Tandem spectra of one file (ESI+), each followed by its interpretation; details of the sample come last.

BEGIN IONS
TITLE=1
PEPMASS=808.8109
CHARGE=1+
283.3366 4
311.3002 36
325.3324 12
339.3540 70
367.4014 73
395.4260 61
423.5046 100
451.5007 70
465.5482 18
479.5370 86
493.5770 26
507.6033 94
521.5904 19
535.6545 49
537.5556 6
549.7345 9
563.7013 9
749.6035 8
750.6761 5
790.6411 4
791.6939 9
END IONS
Ion formula probably C52H106NO4+. A better scan would help confirm this. RT 73.8 min.

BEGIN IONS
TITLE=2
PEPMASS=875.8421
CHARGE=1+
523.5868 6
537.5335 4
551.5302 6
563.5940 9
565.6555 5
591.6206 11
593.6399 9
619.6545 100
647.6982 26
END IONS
The ion is C57H111O5+. A better scan would help confirm this. RT 73.6 min.

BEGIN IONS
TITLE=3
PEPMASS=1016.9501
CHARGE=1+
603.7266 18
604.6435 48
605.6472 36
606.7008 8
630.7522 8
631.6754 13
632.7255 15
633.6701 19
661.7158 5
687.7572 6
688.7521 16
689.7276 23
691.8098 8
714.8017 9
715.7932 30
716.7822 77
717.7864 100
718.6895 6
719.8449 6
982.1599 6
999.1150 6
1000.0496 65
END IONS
Ion formula probably C65H124NO6+. The selected precursor is its M+2 isotope peak. RT 73.7 min.

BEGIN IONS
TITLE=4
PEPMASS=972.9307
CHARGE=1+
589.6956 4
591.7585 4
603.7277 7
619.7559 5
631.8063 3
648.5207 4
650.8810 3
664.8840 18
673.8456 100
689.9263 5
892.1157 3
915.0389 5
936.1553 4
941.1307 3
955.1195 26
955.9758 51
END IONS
Ion formula probably C63H122NO5+. A better scan would help confirm this. RT 74.0 min.

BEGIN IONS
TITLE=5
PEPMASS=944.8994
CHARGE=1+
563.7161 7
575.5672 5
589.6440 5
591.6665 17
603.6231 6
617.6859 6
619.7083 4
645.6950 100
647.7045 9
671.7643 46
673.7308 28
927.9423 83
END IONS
Ion formula probably C61H118NO5+. A better scan would help confirm this. RT 73.5 min.

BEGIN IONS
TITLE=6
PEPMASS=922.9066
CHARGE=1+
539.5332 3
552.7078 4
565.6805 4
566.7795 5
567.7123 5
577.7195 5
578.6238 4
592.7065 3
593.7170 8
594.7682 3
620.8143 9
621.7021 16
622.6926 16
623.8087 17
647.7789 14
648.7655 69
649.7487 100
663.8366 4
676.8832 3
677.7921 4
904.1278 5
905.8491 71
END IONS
Ion formula probably C59H118NO5+. The selected precursor is its M+2 isotope peak. RT 74.0 min.

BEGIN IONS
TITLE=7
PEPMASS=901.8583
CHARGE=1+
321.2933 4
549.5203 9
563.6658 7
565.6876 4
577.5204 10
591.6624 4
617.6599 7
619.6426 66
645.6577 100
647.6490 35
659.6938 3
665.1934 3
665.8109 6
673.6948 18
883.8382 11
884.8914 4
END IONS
C59H113O5+; most likely C59H112O5 as [M+H]+. No structure assigned. RT 73.7 min.

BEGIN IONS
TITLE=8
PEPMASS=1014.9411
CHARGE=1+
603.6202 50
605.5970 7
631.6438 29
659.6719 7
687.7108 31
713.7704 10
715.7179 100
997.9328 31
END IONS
The ion is C65H124NO6+. A better scan would help confirm this. RT 73.6 min.

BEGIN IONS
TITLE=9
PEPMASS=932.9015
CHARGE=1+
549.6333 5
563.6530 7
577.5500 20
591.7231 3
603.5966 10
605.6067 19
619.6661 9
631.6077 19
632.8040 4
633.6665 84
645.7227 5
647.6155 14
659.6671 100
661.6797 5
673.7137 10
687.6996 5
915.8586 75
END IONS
Ion formula probably C60H118NO5+. A better scan would help confirm this. RT 73.8 min.

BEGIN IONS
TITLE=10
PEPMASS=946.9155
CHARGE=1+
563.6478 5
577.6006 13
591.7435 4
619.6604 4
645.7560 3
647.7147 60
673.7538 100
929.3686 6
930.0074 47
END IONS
Ion formula probably C61H120NO5+. A better scan would help confirm this. RT 74.0 min.

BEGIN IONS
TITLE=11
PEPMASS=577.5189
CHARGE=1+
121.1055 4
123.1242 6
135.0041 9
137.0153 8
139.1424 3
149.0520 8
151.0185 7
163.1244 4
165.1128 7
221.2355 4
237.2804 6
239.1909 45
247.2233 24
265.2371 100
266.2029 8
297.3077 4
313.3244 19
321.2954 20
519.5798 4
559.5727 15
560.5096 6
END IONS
Ion formula probably C37H69O4+. A better scan would help confirm this. RT 73.6 min.

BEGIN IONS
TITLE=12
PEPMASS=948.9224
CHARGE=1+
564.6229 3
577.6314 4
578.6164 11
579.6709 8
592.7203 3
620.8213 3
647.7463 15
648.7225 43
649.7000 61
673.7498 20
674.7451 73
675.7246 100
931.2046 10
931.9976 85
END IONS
Ion formula probably C61H120NO5+. The selected precursor is its M+2 isotope peak. RT 74.0 min.

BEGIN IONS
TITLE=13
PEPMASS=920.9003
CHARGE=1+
537.5464 3
551.5928 4
565.6061 7
591.6628 4
593.6802 6
619.6840 8
621.7255 16
647.7078 100 C45H91O+
675.7920 4
903.9060 39
END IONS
Ion formula probably C59H118NO5+. RT 74.0 min.

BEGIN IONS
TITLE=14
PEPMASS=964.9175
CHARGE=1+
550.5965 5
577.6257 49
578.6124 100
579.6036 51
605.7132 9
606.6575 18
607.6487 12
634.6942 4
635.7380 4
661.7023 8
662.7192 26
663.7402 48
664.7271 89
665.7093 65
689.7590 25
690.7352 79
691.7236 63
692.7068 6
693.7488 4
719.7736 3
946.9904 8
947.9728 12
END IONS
Ion formula probably C61H120NO6+. The selected precursor is its M+2 isotope peak. RT 73.7 min.

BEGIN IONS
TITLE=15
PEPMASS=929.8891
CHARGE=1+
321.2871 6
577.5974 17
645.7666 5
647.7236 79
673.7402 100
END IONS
Ion formula probably C61H117O5+. Another ion of the same compound would help confirm this. RT 74.1 min.

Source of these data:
Species: Homo sapiens
Acquired on: LTQ Orbitrap Velos
Method: lipidomics, positive mode
Treatment: mock infection
Material: Calu-3 2B4 cells
Time: 7 hours
Project: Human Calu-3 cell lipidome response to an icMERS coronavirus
